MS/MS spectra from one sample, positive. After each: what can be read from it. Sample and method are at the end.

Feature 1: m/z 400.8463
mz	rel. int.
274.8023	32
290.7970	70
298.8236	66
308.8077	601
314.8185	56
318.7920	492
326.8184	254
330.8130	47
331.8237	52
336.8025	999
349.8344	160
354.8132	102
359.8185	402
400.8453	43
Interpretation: Reads as inorganic or metal-containing ion. RT = 1956 s

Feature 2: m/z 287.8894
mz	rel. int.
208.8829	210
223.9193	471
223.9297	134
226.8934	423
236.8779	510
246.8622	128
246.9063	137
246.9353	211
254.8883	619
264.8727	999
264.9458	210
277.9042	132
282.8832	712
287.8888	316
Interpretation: Reads as inorganic or metal-containing ion. RT = 1956 s

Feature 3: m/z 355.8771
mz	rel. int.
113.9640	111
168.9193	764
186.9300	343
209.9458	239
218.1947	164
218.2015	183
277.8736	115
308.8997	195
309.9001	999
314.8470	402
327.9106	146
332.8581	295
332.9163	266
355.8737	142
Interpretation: Reads as inorganic or metal-containing ion. RT = 1957 s

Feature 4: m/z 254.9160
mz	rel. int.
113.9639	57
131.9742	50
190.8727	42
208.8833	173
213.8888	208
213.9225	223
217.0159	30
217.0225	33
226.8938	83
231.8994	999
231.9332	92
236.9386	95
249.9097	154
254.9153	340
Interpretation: Reads as inorganic or metal-containing ion. RT = 1957 s

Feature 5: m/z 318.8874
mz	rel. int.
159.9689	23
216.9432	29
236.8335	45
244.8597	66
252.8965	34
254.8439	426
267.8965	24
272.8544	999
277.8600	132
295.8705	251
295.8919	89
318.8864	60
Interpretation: Reads as inorganic or metal-containing ion. RT = 1957 s

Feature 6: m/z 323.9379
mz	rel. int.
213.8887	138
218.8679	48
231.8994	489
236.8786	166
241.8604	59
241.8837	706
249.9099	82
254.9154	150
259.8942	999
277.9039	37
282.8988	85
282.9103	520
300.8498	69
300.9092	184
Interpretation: Reads as inorganic or metal-containing ion. RT = 1957 s

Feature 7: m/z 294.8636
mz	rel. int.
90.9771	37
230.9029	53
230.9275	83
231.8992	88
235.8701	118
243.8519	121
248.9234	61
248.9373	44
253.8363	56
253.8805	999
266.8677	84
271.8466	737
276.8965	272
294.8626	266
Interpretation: Reads as inorganic or metal-containing ion. RT = 1957 s

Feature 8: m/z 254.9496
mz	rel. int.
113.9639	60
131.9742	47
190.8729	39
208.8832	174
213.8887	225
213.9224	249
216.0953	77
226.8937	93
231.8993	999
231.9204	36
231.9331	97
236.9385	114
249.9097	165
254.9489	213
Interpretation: Reads as inorganic or metal-containing ion. RT = 1958 s

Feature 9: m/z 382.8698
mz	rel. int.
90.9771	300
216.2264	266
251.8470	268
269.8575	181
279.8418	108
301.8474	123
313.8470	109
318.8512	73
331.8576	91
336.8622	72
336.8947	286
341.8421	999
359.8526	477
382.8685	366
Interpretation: Reads as inorganic or metal-containing ion. RT = 1958 s

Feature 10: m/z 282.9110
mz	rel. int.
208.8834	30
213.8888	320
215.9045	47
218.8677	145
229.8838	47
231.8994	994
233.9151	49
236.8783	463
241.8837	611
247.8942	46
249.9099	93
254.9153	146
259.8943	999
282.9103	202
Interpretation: Reads as inorganic or metal-containing ion. RT = 1959 s

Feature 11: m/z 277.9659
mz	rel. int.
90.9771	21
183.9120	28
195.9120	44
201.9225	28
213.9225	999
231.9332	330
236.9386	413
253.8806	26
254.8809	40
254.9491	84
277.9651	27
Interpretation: Reads as inorganic or metal-containing ion. RT = 1959 s

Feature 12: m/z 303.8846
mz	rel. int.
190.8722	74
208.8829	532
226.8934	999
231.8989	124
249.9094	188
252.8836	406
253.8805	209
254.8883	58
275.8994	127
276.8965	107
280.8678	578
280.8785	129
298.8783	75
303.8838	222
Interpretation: Reads as inorganic or metal-containing ion. RT = 1959 s

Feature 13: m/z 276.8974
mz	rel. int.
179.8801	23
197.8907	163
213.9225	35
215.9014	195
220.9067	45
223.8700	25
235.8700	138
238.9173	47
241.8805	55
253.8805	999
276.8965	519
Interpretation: Reads as inorganic or metal-containing ion. RT = 1959 s

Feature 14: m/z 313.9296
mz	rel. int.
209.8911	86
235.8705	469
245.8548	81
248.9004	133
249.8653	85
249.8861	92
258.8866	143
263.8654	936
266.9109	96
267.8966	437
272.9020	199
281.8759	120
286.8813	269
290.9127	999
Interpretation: Reads as inorganic or metal-containing ion. RT = 1959 s

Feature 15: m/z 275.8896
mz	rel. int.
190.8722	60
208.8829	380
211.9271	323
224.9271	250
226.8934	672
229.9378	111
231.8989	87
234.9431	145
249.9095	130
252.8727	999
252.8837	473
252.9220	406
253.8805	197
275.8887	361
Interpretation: Reads as inorganic or metal-containing ion. RT = 1959 s

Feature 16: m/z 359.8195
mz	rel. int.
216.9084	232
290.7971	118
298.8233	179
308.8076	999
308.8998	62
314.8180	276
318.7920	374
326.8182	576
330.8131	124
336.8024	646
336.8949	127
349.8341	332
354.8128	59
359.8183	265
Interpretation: Reads as inorganic or metal-containing ion. RT = 1960 s

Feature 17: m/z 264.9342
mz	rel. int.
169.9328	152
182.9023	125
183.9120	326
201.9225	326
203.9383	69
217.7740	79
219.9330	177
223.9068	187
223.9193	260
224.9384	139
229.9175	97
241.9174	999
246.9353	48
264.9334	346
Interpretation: Reads as inorganic or metal-containing ion. RT = 1960 s

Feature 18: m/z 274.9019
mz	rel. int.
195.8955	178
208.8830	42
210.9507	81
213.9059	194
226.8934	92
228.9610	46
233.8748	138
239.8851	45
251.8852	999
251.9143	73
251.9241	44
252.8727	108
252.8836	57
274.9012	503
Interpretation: Reads as inorganic or metal-containing ion. RT = 1960 s

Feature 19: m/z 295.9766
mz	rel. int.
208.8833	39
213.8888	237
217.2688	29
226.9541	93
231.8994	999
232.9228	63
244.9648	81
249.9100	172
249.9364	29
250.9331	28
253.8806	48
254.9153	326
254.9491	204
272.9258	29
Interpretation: Reads as inorganic or metal-containing ion. RT = 1960 s

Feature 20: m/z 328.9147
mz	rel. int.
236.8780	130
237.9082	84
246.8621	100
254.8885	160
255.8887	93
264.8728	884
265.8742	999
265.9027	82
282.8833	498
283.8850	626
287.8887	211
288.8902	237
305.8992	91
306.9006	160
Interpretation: Reads as inorganic or metal-containing ion. RT = 1961 s

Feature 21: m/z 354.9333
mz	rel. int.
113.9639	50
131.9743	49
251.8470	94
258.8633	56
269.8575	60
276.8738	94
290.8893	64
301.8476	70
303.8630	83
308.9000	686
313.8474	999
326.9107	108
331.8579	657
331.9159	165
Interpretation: Reads as inorganic or metal-containing ion. RT = 1964 s

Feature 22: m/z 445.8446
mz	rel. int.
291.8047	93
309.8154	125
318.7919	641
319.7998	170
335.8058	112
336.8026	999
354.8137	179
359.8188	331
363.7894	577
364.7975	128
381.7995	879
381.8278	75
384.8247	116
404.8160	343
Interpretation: Reads as inorganic or metal-containing ion. RT = 1966 s

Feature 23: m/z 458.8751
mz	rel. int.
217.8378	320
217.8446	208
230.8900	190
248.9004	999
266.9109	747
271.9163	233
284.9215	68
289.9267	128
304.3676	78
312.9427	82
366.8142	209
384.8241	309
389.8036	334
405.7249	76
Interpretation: Reads as inorganic or metal-containing ion. RT = 1969 s

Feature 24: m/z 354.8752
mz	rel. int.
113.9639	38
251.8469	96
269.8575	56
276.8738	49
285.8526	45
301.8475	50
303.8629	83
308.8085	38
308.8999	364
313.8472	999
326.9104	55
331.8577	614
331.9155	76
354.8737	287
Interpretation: Reads as inorganic or metal-containing ion. RT = 1975 s

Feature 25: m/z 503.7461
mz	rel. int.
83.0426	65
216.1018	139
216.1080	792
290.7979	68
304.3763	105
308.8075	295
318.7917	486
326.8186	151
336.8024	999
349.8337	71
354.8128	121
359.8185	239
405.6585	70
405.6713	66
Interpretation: Reads as inorganic or metal-containing ion. RT = 1975 s

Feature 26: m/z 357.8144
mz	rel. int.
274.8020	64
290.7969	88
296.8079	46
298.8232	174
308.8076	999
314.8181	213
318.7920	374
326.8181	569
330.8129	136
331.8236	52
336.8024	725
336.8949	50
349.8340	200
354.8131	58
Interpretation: Reads as inorganic or metal-containing ion. RT = 1978 s

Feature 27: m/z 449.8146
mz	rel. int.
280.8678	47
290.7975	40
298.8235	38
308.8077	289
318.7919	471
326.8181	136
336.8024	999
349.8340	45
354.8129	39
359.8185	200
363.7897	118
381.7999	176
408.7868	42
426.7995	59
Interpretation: Reads as inorganic or metal-containing ion. RT = 1978 s

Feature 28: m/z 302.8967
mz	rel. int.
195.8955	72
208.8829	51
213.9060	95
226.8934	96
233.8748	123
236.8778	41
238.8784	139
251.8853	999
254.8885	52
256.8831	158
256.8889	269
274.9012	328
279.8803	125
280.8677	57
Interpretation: Reads as inorganic or metal-containing ion. RT = 1978 s

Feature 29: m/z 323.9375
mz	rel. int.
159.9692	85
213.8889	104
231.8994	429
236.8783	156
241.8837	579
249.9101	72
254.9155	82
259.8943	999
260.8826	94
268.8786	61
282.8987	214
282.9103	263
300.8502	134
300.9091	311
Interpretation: Reads as inorganic or metal-containing ion. RT = 1979 s

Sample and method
Sample origin: Euploea core
Acquired on: Q Exactive
Study design: Untargeted metabolomics of a gut segment (midgut, MG1) from the butterfly Euploea core.
Data set: Euploeacore ECMG1gutsegment untargeted mzxml
Tags: euploea core
